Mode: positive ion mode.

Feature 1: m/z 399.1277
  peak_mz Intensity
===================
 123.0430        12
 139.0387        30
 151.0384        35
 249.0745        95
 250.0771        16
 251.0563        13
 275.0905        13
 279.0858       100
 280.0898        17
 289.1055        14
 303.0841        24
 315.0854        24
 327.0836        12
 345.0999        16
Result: Ion C18H23O10+, likely [M+H]+ of C18H22O10; structure open. tR 3.1 min.
Possible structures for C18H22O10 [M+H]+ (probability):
  CC(O)Cc1cc(=O)c2c(O)c(C3OC(CO)C(O)C(O)C3O)c(O)cc2o1 0.06
  CC(C)c1cc(=O)c2c(O)c(C3OC(CO)C(O)C(O)C3O)c(O)c(O)c2o1 (in silico) 0.05
  none of these 0.89
Assigned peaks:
  123.0430 C7H7O2+
  139.0387 C7H7O3+
  151.0384 C8H7O3+
  249.0745 C13H13O5+
  275.0905 C15H15O5+
  279.0858 C14H15O6+
  289.1055 C16H17O5+
  315.0854 C17H15O6+

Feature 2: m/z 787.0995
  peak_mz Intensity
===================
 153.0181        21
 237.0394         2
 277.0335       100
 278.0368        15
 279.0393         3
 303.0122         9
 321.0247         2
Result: Ion C34H27O22+, likely [M+H]+ of C34H26O22; structure open. Likely class: Tannins. tR 3.1 min.
Possible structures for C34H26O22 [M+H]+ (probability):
  Tellimagrandin I, O=C(OC1C(O)OC2COC(=O)c3cc(O)c(O)c(O)c3-c3c(cc(O)c(O)c3O)C(=O)OC2C1OC(=O)c1cc(O)c(O)c(O)c1)c1cc(O)c(O)c(O)c1 0.11
  O=C(OCC1OC(OC(=O)c2cc(O)c(O)c(O)c2)C(O)C2OC(=O)c3cc(O)c(O)c(O)c3-c3c(cc(O)c(O)c3O)C(=O)OC12)c1cc(O)c(O)c(O)c1 0.04
  none of these 0.85
Assigned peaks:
  153.0181 C7H5O4+
  277.0335 C13H9O7+

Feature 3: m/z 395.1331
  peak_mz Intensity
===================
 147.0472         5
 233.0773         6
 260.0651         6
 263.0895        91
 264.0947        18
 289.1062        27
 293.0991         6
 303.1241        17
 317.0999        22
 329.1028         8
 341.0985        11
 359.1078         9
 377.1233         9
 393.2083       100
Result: Ion formula C19H23O9+; adduct and structure open. Another ion of the same compound would help confirm this. tR 3.3 min.

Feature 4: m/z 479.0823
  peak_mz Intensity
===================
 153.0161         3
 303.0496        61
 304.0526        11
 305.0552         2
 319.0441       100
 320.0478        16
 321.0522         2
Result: Tentatively Quercetin-3-O-glucuronide, O=C(O)C1OC(Oc2c(-c3ccc(O)c(O)c3)oc3cc(O)cc(O)c3c2=O)C(O)C(O)C1O or a related isomer (C21H18O13, [M+H]+). Likely class: Flavonoids. tR 3.5 min.
Assigned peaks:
  303.0496 C15H11O7+
  319.0441 C15H11O8+

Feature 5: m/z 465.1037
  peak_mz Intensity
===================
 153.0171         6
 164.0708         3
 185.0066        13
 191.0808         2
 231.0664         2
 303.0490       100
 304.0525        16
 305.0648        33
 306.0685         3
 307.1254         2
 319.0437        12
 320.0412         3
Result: Best ion formula, uncertain: C21H21O12+. Likely class: Flavonoids. tR 3.5 min.
Possible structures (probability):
  Delphinidin 3-galactoside, [O-]c1c(O)cc(-c2[o+]c3cc(O)cc(O)c3cc2OC2OC(CO)C(O)C(O)C2O)cc1O as [M+H]+ 0.11
  Hyperoside, O=c1c(OC2OC(CO)C(O)C(O)C2O)c(-c2ccc(O)c(O)c2)oc2cc(O)cc(O)c12 as [M+H]+ 0.08
  Delphinidin 3-galactoside, OCC1OC(Oc2cc3c(O)cc(O)cc3[o+]c2-c2cc(O)c(O)c(O)c2)C(O)C(O)C1O as [M]+ 0.06
  Isoquercitroside, O=c1c(OC2OC(C(O)CO)C(O)C2O)c(-c2ccc(O)c(O)c2)oc2cc(O)cc(O)c12 as [M+H]+ 0.06
  none of these 0.69
Assigned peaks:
  153.0171 C7H5O4+
  303.0490 C15H11O7+
  305.0648 C15H13O7+
  319.0437 C15H11O8+

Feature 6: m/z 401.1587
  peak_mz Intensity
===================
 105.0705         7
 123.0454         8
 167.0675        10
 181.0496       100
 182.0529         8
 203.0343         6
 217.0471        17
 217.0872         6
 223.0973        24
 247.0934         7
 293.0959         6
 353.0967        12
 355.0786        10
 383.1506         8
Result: Best ion formula, uncertain: C22H25O7+. tR 3.7 min.
Assigned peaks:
  105.0705 C8H9+
  181.0496 C9H9O4+
  203.0343 C11H7O4+

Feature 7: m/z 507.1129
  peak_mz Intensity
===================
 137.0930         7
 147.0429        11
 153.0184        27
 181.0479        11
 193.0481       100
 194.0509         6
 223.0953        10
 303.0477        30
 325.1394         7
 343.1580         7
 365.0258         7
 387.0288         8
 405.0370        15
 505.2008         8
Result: Ion C23H23O13+, likely [M+H]+ of C23H22O13; structure open. tR 3.8 min.

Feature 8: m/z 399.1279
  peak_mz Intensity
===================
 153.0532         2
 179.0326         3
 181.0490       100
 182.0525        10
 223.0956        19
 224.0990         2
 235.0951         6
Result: Best ion formula, uncertain: C18H23O10+. tR 3.8 min.
Assigned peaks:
  181.0490 C9H9O4+
  223.0956 C12H15O4+
  235.0951 C13H15O4+

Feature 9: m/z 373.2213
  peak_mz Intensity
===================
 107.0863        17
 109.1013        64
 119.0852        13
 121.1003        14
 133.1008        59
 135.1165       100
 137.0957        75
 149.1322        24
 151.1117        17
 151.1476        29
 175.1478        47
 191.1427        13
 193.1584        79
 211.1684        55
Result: Ion C19H33O7+, likely [M+H]+ of C19H32O7; structure open. Likely class: Fatty Acyls. tR 4.1 min.
Possible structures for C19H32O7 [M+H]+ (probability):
  CC1=CC(=O)CC(C)(C)C1CCC(C)OC1OC(CO)C(O)C(O)C1O 0.12
  none of these 0.88
Assigned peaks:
  107.0863 C8H11+
  109.1013 C8H13+
  119.0852 C9H11+
  121.1003 C9H13+
  133.1008 C10H13+
  135.1165 C10H15+
  137.0957 C9H13O+
  149.1322 C11H17+
  151.1117 C10H15O+
  151.1476 C11H19+
  175.1478 C13H19+
  191.1427 C13H19O+
  193.1584 C13H21O+
  211.1684 C13H23O2+

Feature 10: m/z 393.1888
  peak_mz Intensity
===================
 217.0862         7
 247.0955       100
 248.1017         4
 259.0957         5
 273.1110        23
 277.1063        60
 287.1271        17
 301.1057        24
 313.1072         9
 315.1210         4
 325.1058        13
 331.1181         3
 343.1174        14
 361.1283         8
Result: Tentative formulas, best first: C21H29O7+ 0.16. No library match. tR 4.1 min.

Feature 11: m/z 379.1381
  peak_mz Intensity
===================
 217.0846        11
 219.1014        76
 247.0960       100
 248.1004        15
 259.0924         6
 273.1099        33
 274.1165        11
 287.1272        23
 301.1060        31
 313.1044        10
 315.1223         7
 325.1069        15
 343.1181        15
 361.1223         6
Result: Ion C19H23O8+, likely [M+H]+ of C19H22O8; structure open. tR 4.1 min.
Assigned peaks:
  217.0846 C13H13O3+
  219.1014 C13H15O3+
  247.0960 C14H15O4+
  287.1272 C17H19O4+
  301.1060 C17H17O5+
  315.1223 C18H19O5+
  325.1069 C19H17O5+
  343.1181 C19H19O6+

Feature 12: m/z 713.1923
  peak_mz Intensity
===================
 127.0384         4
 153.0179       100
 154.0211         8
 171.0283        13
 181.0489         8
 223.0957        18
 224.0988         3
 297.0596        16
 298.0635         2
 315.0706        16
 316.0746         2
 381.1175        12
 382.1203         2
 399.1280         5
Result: Best ion formula, uncertain: C31H37O19+. tR 4.1 min.
Assigned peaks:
  153.0179 C7H5O4+
  171.0283 C7H7O5+
  181.0489 C9H9O4+
  223.0957 C12H15O4+
  297.0596 C13H13O8+
  315.0706 C13H15O9+
  381.1175 C18H21O9+
  399.1280 C18H23O10+

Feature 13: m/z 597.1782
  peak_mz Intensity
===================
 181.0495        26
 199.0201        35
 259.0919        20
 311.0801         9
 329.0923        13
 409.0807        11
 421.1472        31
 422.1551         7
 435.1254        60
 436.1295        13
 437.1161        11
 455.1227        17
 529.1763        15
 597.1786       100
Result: Precursor loses C6H10O5 to 435.1254, C6H8O6 to 421.1472. No formula scored well. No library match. tR 4.2 min.

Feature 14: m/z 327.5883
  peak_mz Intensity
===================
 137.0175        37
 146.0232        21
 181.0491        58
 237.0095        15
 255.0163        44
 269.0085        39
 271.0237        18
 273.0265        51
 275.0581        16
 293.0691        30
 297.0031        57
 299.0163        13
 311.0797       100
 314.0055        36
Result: No formula scored well. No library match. tR 4.2 min.

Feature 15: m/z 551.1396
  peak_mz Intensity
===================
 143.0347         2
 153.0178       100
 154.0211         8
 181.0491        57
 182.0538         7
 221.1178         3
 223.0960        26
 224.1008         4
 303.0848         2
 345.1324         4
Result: Best ion formula, uncertain: C25H27O14+. tR 4.2 min.
Assigned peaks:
  153.0178 C7H5O4+
  181.0491 C9H9O4+
  223.0960 C12H15O4+
  345.1324 C19H21O6+

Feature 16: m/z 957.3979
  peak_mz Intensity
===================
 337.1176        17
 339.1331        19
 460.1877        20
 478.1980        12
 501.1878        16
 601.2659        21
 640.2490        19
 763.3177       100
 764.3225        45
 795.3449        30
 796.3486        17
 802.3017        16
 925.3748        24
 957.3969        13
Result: Precursor loses CH4O to 925.3748, C6H10O5 to 795.3449. No formula scored well. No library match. tR 4.3 min.

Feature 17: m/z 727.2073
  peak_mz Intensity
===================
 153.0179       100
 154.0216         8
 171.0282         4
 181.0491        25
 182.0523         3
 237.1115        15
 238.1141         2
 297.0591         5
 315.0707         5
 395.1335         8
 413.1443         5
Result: Best ion formula, uncertain: C32H39O19+. tR 4.3 min.
Assigned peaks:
  153.0179 C7H5O4+
  171.0282 C7H7O5+
  181.0491 C9H9O4+
  237.1115 C13H17O4+
  297.0591 C13H13O8+
  315.0707 C13H15O9+
  395.1335 C19H23O9+
  413.1443 C19H25O10+

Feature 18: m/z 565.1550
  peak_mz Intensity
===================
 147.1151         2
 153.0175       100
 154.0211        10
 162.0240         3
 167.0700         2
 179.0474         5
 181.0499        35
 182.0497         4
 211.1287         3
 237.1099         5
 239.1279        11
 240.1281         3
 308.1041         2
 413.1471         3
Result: Best ion formula, uncertain: C26H29O14+. tR 4.4 min.
Assigned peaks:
  153.0175 C7H5O4+
  181.0499 C9H9O4+
  239.1279 C13H19O4+

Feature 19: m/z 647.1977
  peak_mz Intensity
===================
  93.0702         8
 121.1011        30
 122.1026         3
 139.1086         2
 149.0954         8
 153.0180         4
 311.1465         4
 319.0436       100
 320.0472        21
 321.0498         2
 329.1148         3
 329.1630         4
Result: Best ion formula, uncertain: C31H35O15+. Likely class: Flavonoids. tR 4.4 min.
Assigned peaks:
  93.0702 C7H9+
  121.1011 C9H13+
  149.0954 C10H13O+
  319.0436 C15H11O8+

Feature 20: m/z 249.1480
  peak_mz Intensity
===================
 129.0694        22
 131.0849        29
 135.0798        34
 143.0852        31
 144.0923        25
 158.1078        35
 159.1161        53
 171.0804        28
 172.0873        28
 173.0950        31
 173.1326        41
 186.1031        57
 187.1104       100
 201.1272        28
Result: Ion C15H21O3+, likely [M+H]+ of C15H20O3; structure open. tR 4.4 min.
Assigned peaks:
  129.0694 C10H9+
  131.0849 C10H11+
  135.0798 C9H11O+
  143.0852 C11H11+
  144.0923 C11H12+•
  158.1078 C12H14+•
  159.1161 C12H15+
  171.0804 C12H11O+
  172.0873 C12H12O+•
  173.0950 C12H13O+
  173.1326 C13H17+
  186.1031 C13H14O+•
  201.1272 C14H17O+

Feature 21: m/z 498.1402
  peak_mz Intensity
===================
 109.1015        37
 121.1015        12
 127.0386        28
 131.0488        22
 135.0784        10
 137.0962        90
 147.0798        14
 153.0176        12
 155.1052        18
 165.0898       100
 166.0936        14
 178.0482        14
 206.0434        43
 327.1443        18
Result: By mass alone: 137.0962 C9H13O+, 121.1015 C9H13+, 109.1015 C8H13+. No formula scored well. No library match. tR 4.5 min.

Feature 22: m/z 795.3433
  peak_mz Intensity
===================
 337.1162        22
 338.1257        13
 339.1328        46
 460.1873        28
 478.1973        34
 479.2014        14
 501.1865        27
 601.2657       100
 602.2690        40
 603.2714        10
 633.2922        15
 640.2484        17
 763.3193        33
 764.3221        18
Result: Precursor loses CH4O to 763.3193, C6H10O5 to 633.2922. No formula scored well. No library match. tR 4.5 min.

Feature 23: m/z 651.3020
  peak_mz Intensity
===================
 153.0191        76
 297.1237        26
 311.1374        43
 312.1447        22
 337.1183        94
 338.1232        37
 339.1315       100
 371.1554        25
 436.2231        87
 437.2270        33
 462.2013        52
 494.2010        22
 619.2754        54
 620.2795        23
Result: Best ion formula, uncertain: C34H43N4O9+. Another ion of the same compound would help confirm this. tR 4.7 min.
Assigned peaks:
  297.1237 C17H17N2O3+
  311.1374 C18H19N2O3+
  312.1447 C15H22NO6+
  337.1183 C19H17N2O4+
  339.1315 C16H21NO7+•
  371.1554 C15H23N4O7+
  436.2231 C25H30N3O4+
  462.2013 C26H28N3O5+
  494.2010 C22H30N4O9+•
  619.2754 C33H39N4O8+

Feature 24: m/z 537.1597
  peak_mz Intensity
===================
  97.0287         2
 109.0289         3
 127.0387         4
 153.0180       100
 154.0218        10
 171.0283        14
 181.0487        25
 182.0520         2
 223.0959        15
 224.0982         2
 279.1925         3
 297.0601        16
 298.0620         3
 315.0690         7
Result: Ion C25H29O13+, likely [M+H]+ of C25H28O13; structure open. Likely class: Organooxygen compounds. tR 4.7 min.
Possible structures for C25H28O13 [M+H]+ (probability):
  Cc1c(O)c2c(c(C)c1OC1OC(COC(=O)c3cc(O)c(O)c(O)c3)C(O)C(O)C1O)OC(C)CC2=O (in silico) 0.11
  none of these 0.89
Assigned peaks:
  127.0387 C6H7O3+
  153.0180 C7H5O4+
  171.0283 C7H7O5+
  181.0487 C9H9O4+
  223.0959 C12H15O4+
  297.0601 C13H13O8+
  315.0690 C13H15O9+

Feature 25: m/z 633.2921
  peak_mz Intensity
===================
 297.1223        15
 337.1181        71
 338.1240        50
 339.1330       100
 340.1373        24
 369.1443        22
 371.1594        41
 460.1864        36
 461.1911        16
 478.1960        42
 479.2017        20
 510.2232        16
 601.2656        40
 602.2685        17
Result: [M+H]+ of C34H40N4O8; best candidate, uncertain: C=CC1=C(C)C(Cc2[nH]c(C3c4[nH]c(CC5NC(=O)C(C)=C5CCO)c(C)c4C(=O)C3C(=O)OC)c(CCC(=O)O)c2C)NC1=O. Likely class: Tetrapyrroles and derivatives. tR 4.8 min.
Possible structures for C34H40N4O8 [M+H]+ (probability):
  C=CC1=C(C)C(Cc2[nH]c(C3c4[nH]c(CC5NC(=O)C(C)=C5CCO)c(C)c4C(=O)C3C(=O)OC)c(CCC(=O)O)c2C)NC1=O 0.67
  none of these 0.33
Assigned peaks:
  297.1223 C17H17N2O3+
  337.1181 C19H17N2O4+
  338.1240 C16H20NO7+
  339.1330 C19H19N2O4+
  369.1443 C20H21N2O5+
  371.1594 C20H23N2O5+
  460.1864 C26H26N3O5+
  478.1960 C26H28N3O6+
  510.2232 C27H32N3O7+
  601.2656 C33H37N4O7+

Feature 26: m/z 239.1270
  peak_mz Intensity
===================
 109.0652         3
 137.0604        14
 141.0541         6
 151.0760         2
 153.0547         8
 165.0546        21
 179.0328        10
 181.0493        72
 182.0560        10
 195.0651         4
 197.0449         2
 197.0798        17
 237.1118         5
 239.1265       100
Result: Ion C13H19O4+, likely [M+H]+ of C13H18O4; structure open. tR 5.2 min.
Possible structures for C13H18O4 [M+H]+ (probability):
  COc1cc(O)c(CCC(C)C)c(O)c1C=O (in silico) 0.07
  COc1cc(O)c(C=O)c(O)c1CCC(C)C (in silico) 0.03
  none of these 0.90
Assigned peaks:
  109.0652 C7H9O+
  137.0604 C8H9O2+
  141.0541 C7H9O3+
  153.0547 C8H9O3+
  165.0546 C9H9O3+
  181.0493 C9H9O4+
  195.0651 C10H11O4+
  197.0798 C10H13O4+
  239.1265 C13H19O4+ (precursor)

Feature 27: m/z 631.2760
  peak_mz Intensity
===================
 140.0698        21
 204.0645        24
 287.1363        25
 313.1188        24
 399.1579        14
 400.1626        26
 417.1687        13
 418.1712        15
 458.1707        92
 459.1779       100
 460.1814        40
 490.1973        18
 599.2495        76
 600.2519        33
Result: [M+H]+ of C34H38N4O8; best candidate, uncertain: C=CC1=C(C)C(=Cc2[nH]c(C3c4[nH]c(CC5NC(=O)C(C)=C5CCO)c(C)c4C(=O)C3C(=O)OC)c(CCC(=O)O)c2C)NC1=O. Likely class: Tetrapyrroles and derivatives. tR 5.2 min.
Possible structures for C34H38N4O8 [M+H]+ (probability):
  C=CC1=C(C)C(=Cc2[nH]c(C3c4[nH]c(CC5NC(=O)C(C)=C5CCO)c(C)c4C(=O)C3C(=O)OC)c(CCC(=O)O)c2C)NC1=O 0.66
  C=CC1=C(C)C(c2[nH]c(C3c4[nH]c(Cc5[nH]c(C=O)c(C)c5CCO)c(C)c4C(=O)C3C(=O)OC)c(CCC(=O)O)c2C)NC1=O 0.04
  none of these 0.30
Assigned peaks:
  140.0698 C7H10NO2+
  204.0645 C11H10NO3+
  287.1363 C13H21NO6+•
  313.1188 C17H17N2O4+
  399.1579 C26H23O4+
  400.1626 C21H24N2O6+•
  417.1687 C26H25O5+
  458.1707 C26H24N3O5+
  490.1973 C27H28N3O6+
  599.2495 C33H35N4O7+

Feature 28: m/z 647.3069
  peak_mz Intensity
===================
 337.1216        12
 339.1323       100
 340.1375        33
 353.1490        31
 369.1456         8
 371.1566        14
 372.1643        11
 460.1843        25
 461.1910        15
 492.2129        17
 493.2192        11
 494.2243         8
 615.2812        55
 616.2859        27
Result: Best ion formula, uncertain: C35H43N4O8+. Likely class: Tetrapyrroles and derivatives. tR 5.3 min.
Assigned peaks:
  337.1216 C24H17O2+
  339.1323 C19H19N2O4+
  353.1490 C20H21N2O4+
  369.1456 C20H21N2O5+
  371.1566 C15H23N4O7+
  372.1643 C17H26NO8+
  460.1843 C26H26N3O5+
  461.1910 C23H29N2O8+
  492.2129 C27H30N3O6+
  615.2812 C34H39N4O7+

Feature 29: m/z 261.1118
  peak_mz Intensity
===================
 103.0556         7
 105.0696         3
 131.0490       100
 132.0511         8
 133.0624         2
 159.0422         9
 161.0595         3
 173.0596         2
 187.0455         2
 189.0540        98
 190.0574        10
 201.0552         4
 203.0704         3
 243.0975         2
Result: Tentatively Isomeranzin, COc1ccc2ccc(=O)oc2c1CC(=O)C(C)C or a related isomer (C15H16O4, [M+H]+). Likely class: Coumarins and derivatives. tR 5.4 min.
Possible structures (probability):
  Meranzin, COc1ccc2ccc(=O)oc2c1CC(O)C(C)(C)O as [M+H-H2O]+ 0.13
  Isomeranzin, COc1ccc2ccc(=O)oc2c1CC(=O)C(C)C as [M+H]+ 0.09
  Meranzin, COc1ccc2ccc(=O)oc2c1CC1OC1(C)C as [M+H]+ 0.08
  none of these 0.70
Assigned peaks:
  131.0490 C9H7O+
  189.0540 C11H9O3+

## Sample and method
Source given for the study: food metagenome
MS platform: maXis
Material: Red Guava
Treatment: raw
Method: dilution 1x
Extract: ethanol
Dataset: GFOP - Food - Plate16 fruit/veg
